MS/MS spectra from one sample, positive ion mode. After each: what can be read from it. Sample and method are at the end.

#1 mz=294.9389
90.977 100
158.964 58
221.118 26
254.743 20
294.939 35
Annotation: Reads as salt cluster ion (C4H4O8Na5+). Estimated probability 0.96. Elutes at 23.5 min. Collision energy 21.

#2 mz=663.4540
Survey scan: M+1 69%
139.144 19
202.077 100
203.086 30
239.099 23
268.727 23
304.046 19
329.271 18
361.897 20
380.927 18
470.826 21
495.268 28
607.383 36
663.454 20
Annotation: The ion is C42H64O4P+. This scan alone may not settle the call. Elutes at 23.5 min. Collision energy 21.

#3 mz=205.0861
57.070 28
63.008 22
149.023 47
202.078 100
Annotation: Tentative composition C12H13O3+. Elutes at 23.5 min. Collision energy 21.

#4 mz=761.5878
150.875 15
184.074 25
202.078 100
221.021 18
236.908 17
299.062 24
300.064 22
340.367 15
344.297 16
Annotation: Tentatively the lipid PC 34:1 (C42H82NO8P, [M+H]+). The selected precursor is its M+1 isotope peak. Estimated probability 0.66. Elutes at 23.5 min. Collision energy 21.

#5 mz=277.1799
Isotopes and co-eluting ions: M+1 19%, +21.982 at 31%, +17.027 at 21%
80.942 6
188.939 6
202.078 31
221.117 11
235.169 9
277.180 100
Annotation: Tentative composition C17H25O3+. Elutes at 23.6 min. Collision energy 21.

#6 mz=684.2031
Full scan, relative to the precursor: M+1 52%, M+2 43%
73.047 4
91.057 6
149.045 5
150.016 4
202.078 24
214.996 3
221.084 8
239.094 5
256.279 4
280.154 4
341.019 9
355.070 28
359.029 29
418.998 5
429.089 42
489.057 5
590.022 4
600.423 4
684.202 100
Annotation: Likely siloxane background ion. Estimated probability 0.95. Elutes at 23.6 min. Collision energy 21.

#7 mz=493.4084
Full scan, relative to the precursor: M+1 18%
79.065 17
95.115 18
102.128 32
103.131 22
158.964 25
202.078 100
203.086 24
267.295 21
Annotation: Tentative composition C30H54NO4+. The selected precursor is its M+1 isotope peak. Elutes at 23.6 min. Collision energy 21.

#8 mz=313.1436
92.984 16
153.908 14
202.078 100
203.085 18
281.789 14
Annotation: Tentative composition C19H21O4+. Estimated probability 0.72. Elutes at 23.6 min. Collision energy 21.
Assigned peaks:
- m/z 202.078 C16H10+•
- m/z 203.085 C16H11+ (C3H10O4 lost)

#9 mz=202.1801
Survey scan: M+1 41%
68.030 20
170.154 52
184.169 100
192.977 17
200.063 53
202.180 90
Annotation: Mass differences fit H2O to 184.169, CH4O to 170.154. Elutes at 23.6 min. Collision energy 21.

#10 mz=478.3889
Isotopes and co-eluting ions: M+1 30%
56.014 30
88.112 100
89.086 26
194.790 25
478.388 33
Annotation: Tentative composition C29H52NO4+. Estimated probability 0.62. Elutes at 23.6 min. Collision energy 21.
Assigned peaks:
- m/z 88.112 C5H14N+
- m/z 478.388 C29H52NO4+ precursor

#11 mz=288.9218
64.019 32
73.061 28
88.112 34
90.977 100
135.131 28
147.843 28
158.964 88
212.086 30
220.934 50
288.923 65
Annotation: Likely inorganic or metal-containing ion. Estimated probability 0.80. Elutes at 23.6 min. Collision energy 21.

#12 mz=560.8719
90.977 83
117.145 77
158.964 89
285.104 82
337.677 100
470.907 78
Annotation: Likely inorganic or metal-containing ion. Estimated probability 0.65. Elutes at 23.6 min. Collision energy 21.

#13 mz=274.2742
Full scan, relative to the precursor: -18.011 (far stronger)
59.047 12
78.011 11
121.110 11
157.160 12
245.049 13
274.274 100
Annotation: Tentative composition C16H36NO2+. Elutes at 23.6 min. Collision energy 21.

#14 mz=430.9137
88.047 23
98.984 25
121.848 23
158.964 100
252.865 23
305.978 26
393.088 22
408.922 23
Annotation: Likely inorganic or metal-containing ion. Estimated probability 0.65. Elutes at 23.6 min. Collision energy 21.

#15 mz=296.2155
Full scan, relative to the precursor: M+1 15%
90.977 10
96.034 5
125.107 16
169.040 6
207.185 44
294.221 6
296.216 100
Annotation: Tentative formulas, best first: C16H30N3S+, score 0.28. Elutes at 23.6 min. Collision energy 21.

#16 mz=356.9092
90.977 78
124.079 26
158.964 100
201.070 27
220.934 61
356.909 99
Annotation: Likely inorganic or metal-containing ion. Estimated probability 0.80. Elutes at 23.6 min. Collision energy 21.

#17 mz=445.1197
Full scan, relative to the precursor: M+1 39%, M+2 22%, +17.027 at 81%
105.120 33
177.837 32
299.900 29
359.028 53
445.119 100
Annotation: Likely siloxane background ion. This scan alone may not settle the call. Estimated probability 0.93. Elutes at 23.6 min. Collision energy 21.

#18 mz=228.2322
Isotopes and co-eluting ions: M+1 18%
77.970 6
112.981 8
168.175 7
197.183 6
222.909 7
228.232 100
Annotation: Tentative composition C14H30NO+. Elutes at 23.6 min. Collision energy 21.

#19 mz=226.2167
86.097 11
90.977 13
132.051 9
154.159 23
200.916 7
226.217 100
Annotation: Tentative composition C14H28NO+. Estimated probability 0.83. The spectrum may be mixed. Elutes at 23.6 min. Collision energy 21.
Assigned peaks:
- m/z 86.097 C5H12N+ (C9H16O lost)
- m/z 154.159 C10H20N+ (C4H8O lost)
- m/z 226.217 C14H28NO+ precursor
Chance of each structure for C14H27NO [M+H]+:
- 2,6-ditert-butyl-3-methylpiperidin-4-one, CC1C(=O)CC(C(C)(C)C)NC1C(C)(C)C, p=0.19
- none of these, p=0.81

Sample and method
Species: Homo sapiens; human cytomegalovirus
Mass spectrometer: Thermo Orbitrap Exploris 240
Study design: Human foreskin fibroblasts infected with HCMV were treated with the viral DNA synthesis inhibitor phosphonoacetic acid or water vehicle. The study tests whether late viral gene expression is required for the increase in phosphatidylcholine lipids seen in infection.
Material: cultured primary fibroblast cells
Treatment: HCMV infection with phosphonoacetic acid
Method: positive mode, reversed phase C18
Strain: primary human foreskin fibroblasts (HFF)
Time: 72 hours post infection
Dose: 100 ug/mL
Project: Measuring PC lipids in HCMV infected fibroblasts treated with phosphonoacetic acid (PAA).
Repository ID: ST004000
